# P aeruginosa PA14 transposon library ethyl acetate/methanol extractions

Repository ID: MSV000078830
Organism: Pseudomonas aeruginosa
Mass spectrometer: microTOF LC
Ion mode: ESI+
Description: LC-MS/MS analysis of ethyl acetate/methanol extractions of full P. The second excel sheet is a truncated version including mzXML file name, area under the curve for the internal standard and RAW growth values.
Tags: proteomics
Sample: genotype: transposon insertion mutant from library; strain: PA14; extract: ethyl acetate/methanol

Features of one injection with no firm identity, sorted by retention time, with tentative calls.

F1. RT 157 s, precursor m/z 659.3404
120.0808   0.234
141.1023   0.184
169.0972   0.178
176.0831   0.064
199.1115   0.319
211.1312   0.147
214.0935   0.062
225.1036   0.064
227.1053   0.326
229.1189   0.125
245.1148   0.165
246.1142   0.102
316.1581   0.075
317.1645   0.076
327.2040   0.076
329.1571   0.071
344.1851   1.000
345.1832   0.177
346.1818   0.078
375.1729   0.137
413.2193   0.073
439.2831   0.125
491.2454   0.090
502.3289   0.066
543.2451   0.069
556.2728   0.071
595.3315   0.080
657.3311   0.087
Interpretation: Ion C32H47N6O9+, likely [M+H]+ of C32H46N6O9; structure open. Class: Carboxylic acids and derivatives. This scan alone may not settle the call.
Candidates for C32H46N6O9 [M+H]+, with the chance of each: CC(N)C(=O)N1CCCC1C(=O)NC(Cc1ccccc1)C(=O)N1CCCC1C(=O)NC(CCC(=O)O)C(=O)NC(C(=O)O)C(C)C (in silico), p=18% | not listed, p=82%
Assigned peaks: 556.2728 C28H38N5O7+ | 543.2451 C27H35N4O8+ | 246.1142 C14H16NO3+ | 225.1036 C14H13N2O+ | 199.1115 C14H15O+ | 169.0972 C8H13N2O2+ | 141.1023 C7H13N2O+ | 120.0808 C8H10N+

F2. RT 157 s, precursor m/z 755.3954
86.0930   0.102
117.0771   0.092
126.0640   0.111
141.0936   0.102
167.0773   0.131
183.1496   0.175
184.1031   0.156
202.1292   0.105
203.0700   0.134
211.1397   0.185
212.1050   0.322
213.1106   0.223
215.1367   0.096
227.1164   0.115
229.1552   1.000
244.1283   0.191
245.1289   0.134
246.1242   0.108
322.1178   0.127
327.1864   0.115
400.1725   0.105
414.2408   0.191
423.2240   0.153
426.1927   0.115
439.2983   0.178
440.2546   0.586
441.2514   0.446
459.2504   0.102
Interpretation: Best ion formula, uncertain: C33H55N8O12+. This scan alone may not settle the call.
Assigned peaks: 246.1242 C13H16N3O2+ | 229.1552 C11H21N2O3+ | 203.0700 C12H11O3+ | 202.1292 C7H16N5O2+ | 183.1496 C10H19N2O+

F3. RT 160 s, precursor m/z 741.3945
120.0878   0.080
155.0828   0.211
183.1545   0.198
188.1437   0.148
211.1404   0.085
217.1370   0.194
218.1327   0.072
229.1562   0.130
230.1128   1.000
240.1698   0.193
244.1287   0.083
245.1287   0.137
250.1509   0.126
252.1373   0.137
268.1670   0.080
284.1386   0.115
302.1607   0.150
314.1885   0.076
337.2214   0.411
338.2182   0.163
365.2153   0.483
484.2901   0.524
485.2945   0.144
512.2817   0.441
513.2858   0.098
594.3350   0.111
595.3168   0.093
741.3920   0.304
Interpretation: Tentatively CCC(C)C(NC(=O)C1CCCN1C(=O)CNC(=O)C1CCCN1C(=O)C(N)Cc1ccccc1)C(=O)N1CCCC1C(=O)NC(CC(N)=O)C(=O)O or a related isomer (C36H52N8O9, [M+H]+).
Candidates for C36H52N8O9 [M+H]+, with the chance of each: CCC(C)C(NC(=O)C1CCCN1C(=O)CNC(=O)C1CCCN1C(=O)C(N)Cc1ccccc1)C(=O)N1CCCC1C(=O)NC(CC(N)=O)C(=O)O, p=60% | CC(C)CC(NC(=O)C1CCCN1C(=O)CNC(=O)C1CCCN1C(=O)C(N)Cc1ccccc1)C(=O)N1CCCC1C(=O)NC(CC(N)=O)C(=O)O (in silico), p=3% | not listed, p=37%
Assigned peaks: 741.3920 C36H53N8O9+ (precursor) | 252.1373 C17H18NO+ | 250.1509 C8H20N5O4+ | 240.1698 C12H22N3O2+ | 188.1437 C13H18N+ | 155.0828 C7H11N2O2+

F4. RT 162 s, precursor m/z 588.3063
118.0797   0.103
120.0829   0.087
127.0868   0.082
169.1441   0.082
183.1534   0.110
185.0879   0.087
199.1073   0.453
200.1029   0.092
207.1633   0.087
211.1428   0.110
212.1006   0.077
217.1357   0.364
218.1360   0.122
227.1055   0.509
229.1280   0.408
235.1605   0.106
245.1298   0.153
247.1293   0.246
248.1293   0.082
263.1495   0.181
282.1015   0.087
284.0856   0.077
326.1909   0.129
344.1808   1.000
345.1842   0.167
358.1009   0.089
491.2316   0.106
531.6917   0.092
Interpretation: Ion C29H42N5O8+, likely [M+H]+ of C29H41N5O8; structure open. This scan alone may not settle the call.
Assigned peaks: 491.2316 C27H31N4O5+ | 326.1909 C12H28N3O7+ | 248.1293 C14H18NO3+ | 247.1293 C10H19N2O5+ | 229.1280 C9H17N4O3+ | 227.1055 C15H15O2+ | 217.1357 C13H17N2O+ | 211.1428 C11H19N2O2+ | 200.1029 C8H14N3O3+ | 199.1073 C9H15N2O3+ | 169.1441 C8H17N4+ | 127.0868 C6H11N2O+

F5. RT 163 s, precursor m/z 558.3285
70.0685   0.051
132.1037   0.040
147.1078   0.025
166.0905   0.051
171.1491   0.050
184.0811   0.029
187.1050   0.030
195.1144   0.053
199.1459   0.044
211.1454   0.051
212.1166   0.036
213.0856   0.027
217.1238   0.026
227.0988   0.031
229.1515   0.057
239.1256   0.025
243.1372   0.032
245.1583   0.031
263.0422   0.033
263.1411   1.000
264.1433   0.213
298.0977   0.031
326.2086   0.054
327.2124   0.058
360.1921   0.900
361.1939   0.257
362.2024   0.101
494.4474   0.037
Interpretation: [M+H]+ of C29H43N5O6; probably CC(C)C(N)C(=O)NC(C(=O)N1CCCC1C(=O)N1CCCC1C(=O)NC(Cc1ccccc1)C(=O)O)C(C)C or a near isomer. Class: Polypeptides.
Candidates for C29H43N5O6 [M+H]+, with the chance of each: CC(C)C(N)C(=O)NC(C(=O)N1CCCC1C(=O)N1CCCC1C(=O)NC(Cc1ccccc1)C(=O)O)C(C)C, p=76% | not listed, p=24%
Assigned peaks: 362.2024 C14H28N5O6+ | 360.1921 C19H26N3O4+ | 211.1454 C11H19N2O2+ | 195.1144 C10H15N2O2+ | 171.1491 C9H19N2O+ | 132.1037 C6H14NO2+

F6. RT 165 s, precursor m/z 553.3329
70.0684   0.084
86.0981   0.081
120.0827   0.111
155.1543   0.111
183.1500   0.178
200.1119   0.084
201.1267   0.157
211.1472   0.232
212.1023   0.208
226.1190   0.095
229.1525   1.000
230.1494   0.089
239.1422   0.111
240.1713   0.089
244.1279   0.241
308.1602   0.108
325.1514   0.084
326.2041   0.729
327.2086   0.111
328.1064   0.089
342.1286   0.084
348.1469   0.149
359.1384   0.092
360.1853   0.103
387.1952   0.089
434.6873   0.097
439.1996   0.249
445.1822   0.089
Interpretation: Tentatively CCC(C)C(NC(=O)C(N)CC(N)=O)C(=O)N1CCCC1C(=O)N1CCCC1C(=O)NC(CC(C)C)C(=O)O or a related isomer (C26H44N6O7, [M+H]+). Class: Polypeptides. This scan alone may not settle the call.
Candidates for C26H44N6O7 [M+H]+, with the chance of each: CCC(C)C(NC(=O)C(N)CC(N)=O)C(=O)N1CCCC1C(=O)N1CCCC1C(=O)NC(CC(C)C)C(=O)O, p=28% | CCC(C)C(NC(=O)C1CCCN1C(=O)C1CCCN1C(=O)C(NC(=O)C(N)CC(N)=O)C(C)CC)C(=O)O (in silico), p=8% | not listed, p=64%
Assigned peaks: 387.1952 C15H27N6O6+ | 360.1853 C14H26N5O6+ | 348.1469 C18H22NO6+ | 342.1286 C14H20N3O7+ | 325.1514 C14H21N4O5+ | 308.1602 C15H22N3O4+ | 240.1713 C12H22N3O2+ | 239.1422 C17H19O+ | 230.1494 C10H20N3O3+ | 229.1525 C11H21N2O3+ | 226.1190 C10H16N3O3+ | 212.1023 C9H14N3O3+ | 211.1472 C16H19+ | 201.1267 C14H17O+ | 200.1119 C7H14N5O2+ | 183.1500 C10H19N2O+ | 155.1543 C9H19N2+ | 86.0981 C5H12N+

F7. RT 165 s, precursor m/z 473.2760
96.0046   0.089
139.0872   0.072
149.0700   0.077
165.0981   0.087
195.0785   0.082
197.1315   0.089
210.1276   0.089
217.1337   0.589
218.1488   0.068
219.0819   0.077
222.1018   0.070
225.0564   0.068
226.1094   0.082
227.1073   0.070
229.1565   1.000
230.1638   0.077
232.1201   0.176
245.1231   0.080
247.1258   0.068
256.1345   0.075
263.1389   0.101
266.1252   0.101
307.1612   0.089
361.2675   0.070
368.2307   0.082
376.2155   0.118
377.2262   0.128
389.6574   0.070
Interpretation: Ion C25H37N4O5+, likely [M+H]+ of C25H36N4O5; structure open. Class: Polypeptides. This scan alone may not settle the call.
Candidates for C25H36N4O5 [M+H]+, with the chance of each: CCC(C)C(NC(=O)C1CCCN1C(=O)C(Cc1ccccc1)NC(=O)C1CCCN1)C(=O)O (in silico), p=15% | CC(C)CC(NC(=O)C1CCCN1C(=O)C(Cc1ccccc1)NC(=O)C1CCCN1)C(=O)O (in silico), p=3% | not listed, p=82%
Assigned peaks: 377.2262 C24H29N2O2+ | 368.2307 C22H30N3O2+ | 263.1389 C14H19N2O3+ | 256.1345 C16H18NO2+ | 245.1231 C9H17N4O4+ | 230.1638 C14H20N3+ | 227.1073 C15H15O2+ | 225.0564 C14H9O3+ | 222.1018 C14H12N3+ | 219.0819 C16H11O+ | 218.1488 C9H20N3O3+ | 217.1337 C13H17N2O+ | 210.1276 C15H16N+ | 197.1315 C15H17+ | 165.0981 C4H13N4O3+ | 149.0700 C8H9N2O+ | 139.0872 C7H11N2O+

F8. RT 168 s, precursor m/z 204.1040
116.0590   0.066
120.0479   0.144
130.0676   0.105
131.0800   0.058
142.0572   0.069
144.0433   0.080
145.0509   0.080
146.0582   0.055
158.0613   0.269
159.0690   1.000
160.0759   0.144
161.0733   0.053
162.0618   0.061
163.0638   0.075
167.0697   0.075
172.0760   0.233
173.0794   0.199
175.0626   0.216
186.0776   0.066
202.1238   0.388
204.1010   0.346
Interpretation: Reads as calcium adduct ion (CaC9H19NNa+).

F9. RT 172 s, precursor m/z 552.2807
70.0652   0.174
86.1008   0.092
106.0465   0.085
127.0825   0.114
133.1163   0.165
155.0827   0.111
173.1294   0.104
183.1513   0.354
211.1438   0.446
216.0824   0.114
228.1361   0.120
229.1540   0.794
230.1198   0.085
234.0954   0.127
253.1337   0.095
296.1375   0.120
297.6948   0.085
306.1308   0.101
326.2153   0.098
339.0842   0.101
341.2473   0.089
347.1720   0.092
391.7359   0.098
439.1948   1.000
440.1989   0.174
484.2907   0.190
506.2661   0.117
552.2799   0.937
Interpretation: Tentatively CCC(C)C(NC(=O)C1CCCN1C(=O)CNC(=O)C1CCCN1C(=O)C(N)Cc1ccccc1)C(=O)O or a related isomer (C27H39N5O6, [M+Na]+). This ion alone may not settle the call.
Assigned peaks: 552.2799 C27H39N5NaO6+ (precursor) | 183.1513 C10H19N2O+ | 70.0652 C4H8N+

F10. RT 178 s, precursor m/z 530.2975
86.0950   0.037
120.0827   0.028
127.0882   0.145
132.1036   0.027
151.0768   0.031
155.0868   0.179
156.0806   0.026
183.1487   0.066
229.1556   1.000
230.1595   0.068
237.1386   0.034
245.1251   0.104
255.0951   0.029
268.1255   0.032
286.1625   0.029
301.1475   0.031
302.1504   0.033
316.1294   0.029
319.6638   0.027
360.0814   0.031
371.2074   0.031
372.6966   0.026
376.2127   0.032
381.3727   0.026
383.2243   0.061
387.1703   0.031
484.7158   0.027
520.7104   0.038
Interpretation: Tentatively CCC(C)C(NC(=O)C1CCCN1C(=O)CNC(=O)C1CCCN1C(=O)C(N)Cc1ccccc1)C(=O)O or a related isomer (C27H39N5O6, [M+H]+). This scan alone may not settle the call.
Candidates for C27H39N5O6 [M+H]+, with the chance of each: CCC(C)C(NC(=O)C1CCCN1C(=O)CNC(=O)C1CCCN1C(=O)C(N)Cc1ccccc1)C(=O)O, p=29% | CC(C)CC(NC(=O)C1CCCN1C(=O)CNC(=O)C1CCCN1C(=O)C(N)Cc1ccccc1)C(=O)O (in silico), p=7% | CCC(C)C(NC(=O)C1CCCN1C(=O)C(Cc1ccccc1)NC(=O)C1CCCN1C(=O)CN)C(=O)O, p=3% | not listed, p=61%
Assigned peaks: 245.1251 C9H17N4O4+ | 229.1556 C11H21N2O3+ | 183.1487 C10H19N2O+ | 155.0868 C12H11+ | 127.0882 C6H11N2O+

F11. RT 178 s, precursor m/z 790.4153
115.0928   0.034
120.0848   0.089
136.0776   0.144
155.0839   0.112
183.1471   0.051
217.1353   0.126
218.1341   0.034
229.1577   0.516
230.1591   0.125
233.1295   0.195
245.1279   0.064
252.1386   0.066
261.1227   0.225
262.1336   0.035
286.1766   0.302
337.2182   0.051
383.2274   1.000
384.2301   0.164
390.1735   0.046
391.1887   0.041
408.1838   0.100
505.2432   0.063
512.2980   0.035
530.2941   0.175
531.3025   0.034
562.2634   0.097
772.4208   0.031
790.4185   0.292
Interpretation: [M+H]+ of C41H55N7O9; probably CCC(C)C(NC(=O)C1CCCN1C(=O)CNC(=O)C1CCCN1C(=O)C(Cc1ccccc1)NC(=O)C1CCCN1C(=O)C(N)Cc1ccc(O)cc1)C(=O)O or a near isomer.
Candidates for C41H55N7O9 [M+H]+, with the chance of each: CCC(C)C(NC(=O)C1CCCN1C(=O)CNC(=O)C1CCCN1C(=O)C(Cc1ccccc1)NC(=O)C1CCCN1C(=O)C(N)Cc1ccc(O)cc1)C(=O)O, p=71% | not listed, p=29%
Assigned peaks: 790.4185 C41H56N7O9+ (precursor) | 261.1227 C14H17N2O3+ | 245.1279 C14H17N2O2+ | 233.1295 C13H17N2O2+ | 229.1577 C16H21O+ | 217.1353 C13H17N2O+ | 155.0839 C12H11+ | 136.0776 C8H10NO+

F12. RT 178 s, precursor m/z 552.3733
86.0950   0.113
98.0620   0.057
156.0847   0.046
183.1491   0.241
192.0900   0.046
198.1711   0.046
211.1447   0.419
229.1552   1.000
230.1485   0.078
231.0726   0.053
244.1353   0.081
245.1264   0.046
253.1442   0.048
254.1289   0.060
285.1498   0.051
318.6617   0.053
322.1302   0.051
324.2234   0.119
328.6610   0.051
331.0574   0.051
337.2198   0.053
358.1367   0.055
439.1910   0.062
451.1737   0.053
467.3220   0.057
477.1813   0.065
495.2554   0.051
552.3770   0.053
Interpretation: Best ion formula, uncertain: C28H50N5O6+.
Candidates for C28H49N5O6 [M+H]+, with the chance of each: CCC(C)C(N)C(=O)N1CCCC1C(=O)NC(C(=O)N1CCCC1C(=O)NC(C(=O)O)C(C)CC)C(C)CC (in silico), p=13% | not listed, p=87%
Assigned peaks: 552.3770 C28H50N5O6+ (precursor) | 467.3220 C24H43N4O5+ | 324.2234 C12H30N5O5+ | 322.1302 C16H20NO6+ | 285.1498 C18H21O3+ | 254.1289 C15H16N3O+ | 244.1353 C15H18NO2+ | 231.0726 C7H11N4O5+ | 230.1485 C10H20N3O3+ | 229.1552 C11H21N2O3+ | 211.1447 C11H19N2O2+ | 198.1711 C9H20N5+ | 183.1491 C10H19N2O+ | 86.0950 C5H12N+

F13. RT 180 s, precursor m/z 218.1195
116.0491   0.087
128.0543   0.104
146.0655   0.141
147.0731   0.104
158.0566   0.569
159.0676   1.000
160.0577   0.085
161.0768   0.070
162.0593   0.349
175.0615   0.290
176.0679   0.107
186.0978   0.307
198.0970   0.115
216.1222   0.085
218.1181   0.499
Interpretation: Best ion formula, uncertain: C13H16NO2+. This scan alone may not settle the call. Much of the strong signal is not assigned to this ion.

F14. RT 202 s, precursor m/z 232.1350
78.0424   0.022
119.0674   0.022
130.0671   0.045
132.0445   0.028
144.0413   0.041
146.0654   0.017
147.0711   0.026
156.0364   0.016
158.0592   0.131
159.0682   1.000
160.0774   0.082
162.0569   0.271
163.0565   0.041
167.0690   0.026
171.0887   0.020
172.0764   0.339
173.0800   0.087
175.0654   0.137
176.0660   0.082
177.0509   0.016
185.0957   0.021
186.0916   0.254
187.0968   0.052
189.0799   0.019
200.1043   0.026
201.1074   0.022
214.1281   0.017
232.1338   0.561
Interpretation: [M+H]+ of C14H17NO2; best candidate, uncertain: 1-hydroxy-2-pentylquinolin-4-one, CCCCCc1cc(=O)c2ccccc2n1O. Class: Quinolines and derivatives.
Candidates for C14H17NO2 [M+H]+, with the chance of each: 1-hydroxy-2-pentylquinolin-4-one, CCCCCc1cc(=O)c2ccccc2n1O, p=57% | not listed, p=43%
Assigned peaks: 232.1338 C14H18NO2+ (precursor) | 186.0916 C12H12NO+ | 172.0764 C11H10NO+ | 160.0774 C10H10NO+ | 158.0592 C10H8NO+

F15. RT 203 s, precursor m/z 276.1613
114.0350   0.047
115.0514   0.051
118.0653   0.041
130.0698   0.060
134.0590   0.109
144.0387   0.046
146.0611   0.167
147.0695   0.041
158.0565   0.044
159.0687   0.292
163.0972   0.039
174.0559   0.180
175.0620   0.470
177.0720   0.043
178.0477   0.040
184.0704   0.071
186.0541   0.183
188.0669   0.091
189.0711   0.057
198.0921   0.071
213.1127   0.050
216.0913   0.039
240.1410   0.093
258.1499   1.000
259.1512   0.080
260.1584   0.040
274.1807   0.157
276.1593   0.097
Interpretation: Best ion formula, uncertain: C16H22NO3+. This scan alone may not settle the call.
Candidates for C16H21NO3 [M+H]+, with the chance of each: CCCC(O)CCCc1nc2ccccc2c(O)c1O (in silico), p=5% | 3-hydroxy-2-(7-hydroxyheptyl)-1H-quinolin-4-one, OCCCCCCCc1nc2ccccc2c(O)c1O (in silico), p=5% | not listed, p=90%
Assigned peaks: 276.1593 C16H22NO3+ (precursor) | 258.1499 C16H20NO2+ | 240.1410 C16H18NO+ | 198.0921 C13H12NO+ | 174.0559 C10H8NO2+ | 146.0611 C9H8NO+ | 134.0590 C8H8NO+ | 118.0653 C8H8N+

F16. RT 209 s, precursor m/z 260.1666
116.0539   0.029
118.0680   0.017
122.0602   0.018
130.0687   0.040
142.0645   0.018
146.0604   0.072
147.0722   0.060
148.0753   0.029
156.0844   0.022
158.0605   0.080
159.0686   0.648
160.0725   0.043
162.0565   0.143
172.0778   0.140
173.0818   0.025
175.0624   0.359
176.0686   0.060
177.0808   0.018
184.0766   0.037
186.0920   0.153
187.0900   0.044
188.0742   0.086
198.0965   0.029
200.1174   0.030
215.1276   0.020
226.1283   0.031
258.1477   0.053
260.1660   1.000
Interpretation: Reads as calcium adduct ion (CaC15H26N+).

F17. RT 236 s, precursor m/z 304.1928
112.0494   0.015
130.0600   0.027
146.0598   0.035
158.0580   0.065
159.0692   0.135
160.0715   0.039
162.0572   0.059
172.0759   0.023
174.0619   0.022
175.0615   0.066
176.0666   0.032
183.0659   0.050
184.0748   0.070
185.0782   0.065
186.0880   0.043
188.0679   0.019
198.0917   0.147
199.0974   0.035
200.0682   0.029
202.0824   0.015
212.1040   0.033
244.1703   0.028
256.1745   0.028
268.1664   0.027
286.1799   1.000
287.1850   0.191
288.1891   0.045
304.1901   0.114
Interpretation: Best ion formula, uncertain: C18H26NO3+.
Assigned peaks: 304.1901 C18H26NO3+ (precursor) | 286.1799 C18H24NO2+

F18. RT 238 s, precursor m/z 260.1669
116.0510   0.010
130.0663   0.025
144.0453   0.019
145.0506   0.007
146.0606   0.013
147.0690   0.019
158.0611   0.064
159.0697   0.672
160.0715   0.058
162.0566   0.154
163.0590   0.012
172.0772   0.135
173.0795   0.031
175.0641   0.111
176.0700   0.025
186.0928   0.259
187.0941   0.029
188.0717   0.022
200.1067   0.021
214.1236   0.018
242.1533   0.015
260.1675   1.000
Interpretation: Reads as calcium adduct ion (CaC15H26N+).

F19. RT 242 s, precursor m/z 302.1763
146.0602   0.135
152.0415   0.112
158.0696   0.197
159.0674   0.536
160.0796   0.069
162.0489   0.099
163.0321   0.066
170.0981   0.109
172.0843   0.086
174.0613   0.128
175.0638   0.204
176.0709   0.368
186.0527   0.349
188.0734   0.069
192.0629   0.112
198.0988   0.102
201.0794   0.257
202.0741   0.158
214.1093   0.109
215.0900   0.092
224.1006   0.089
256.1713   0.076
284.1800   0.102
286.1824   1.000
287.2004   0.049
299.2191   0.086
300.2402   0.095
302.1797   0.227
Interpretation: Best ion formula, uncertain: C18H24NO3+. This scan alone may not settle the call.
